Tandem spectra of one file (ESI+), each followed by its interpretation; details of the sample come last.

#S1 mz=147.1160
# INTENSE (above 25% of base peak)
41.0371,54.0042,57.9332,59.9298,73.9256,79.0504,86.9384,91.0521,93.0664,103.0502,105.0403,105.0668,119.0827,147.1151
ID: Tentative composition C11H15+. The call may need more than this one scan. Much of the strong signal is not assigned to this ion.

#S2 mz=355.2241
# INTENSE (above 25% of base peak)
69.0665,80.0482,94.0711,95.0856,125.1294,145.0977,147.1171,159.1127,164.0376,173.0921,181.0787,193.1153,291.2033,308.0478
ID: Tentative composition C21H32NaO3+.

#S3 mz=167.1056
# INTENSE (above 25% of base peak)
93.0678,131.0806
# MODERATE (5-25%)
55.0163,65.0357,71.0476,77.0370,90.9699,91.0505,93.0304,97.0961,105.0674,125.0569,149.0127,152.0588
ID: Tentative composition C10H15O2+. Much of the strong signal is not assigned to this ion.

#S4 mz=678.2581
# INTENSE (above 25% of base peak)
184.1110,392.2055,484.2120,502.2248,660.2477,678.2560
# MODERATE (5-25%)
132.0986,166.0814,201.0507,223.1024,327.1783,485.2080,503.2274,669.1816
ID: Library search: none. Formula: undetermined. Precursor loses H2O to 660.2477, C6H8O6 to 502.2248.

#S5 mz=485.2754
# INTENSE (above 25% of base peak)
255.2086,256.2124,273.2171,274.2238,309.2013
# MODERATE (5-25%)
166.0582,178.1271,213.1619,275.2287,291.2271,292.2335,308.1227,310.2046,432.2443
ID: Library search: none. Formula: undetermined.

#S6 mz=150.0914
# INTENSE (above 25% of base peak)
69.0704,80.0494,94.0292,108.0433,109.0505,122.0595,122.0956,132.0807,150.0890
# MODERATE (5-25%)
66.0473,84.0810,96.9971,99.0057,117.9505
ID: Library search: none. Formula: undetermined. Precursor loses CO to 122.0956, C2H4 to 122.0595, C3H6 to 108.0433, C4H8 to 94.0292. Small ions: 132.0807 C9H10N+, 94.0292 C5H4NO+, 84.0810 C5H10N+, 80.0494 C5H6N+, 69.0704 C5H9+.

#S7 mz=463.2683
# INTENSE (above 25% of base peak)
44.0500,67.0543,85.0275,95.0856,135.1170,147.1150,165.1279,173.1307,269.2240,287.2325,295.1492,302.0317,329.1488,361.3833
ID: Tentative composition C26H39O7+. Much of the strong signal is not assigned to this ion.

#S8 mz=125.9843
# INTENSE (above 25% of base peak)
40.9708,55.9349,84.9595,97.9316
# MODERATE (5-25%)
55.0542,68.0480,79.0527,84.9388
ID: Reads as inorganic or metal-containing ion.

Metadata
Species: Homo sapiens
MS platform: 6545 Q-TOF LC/MS
Study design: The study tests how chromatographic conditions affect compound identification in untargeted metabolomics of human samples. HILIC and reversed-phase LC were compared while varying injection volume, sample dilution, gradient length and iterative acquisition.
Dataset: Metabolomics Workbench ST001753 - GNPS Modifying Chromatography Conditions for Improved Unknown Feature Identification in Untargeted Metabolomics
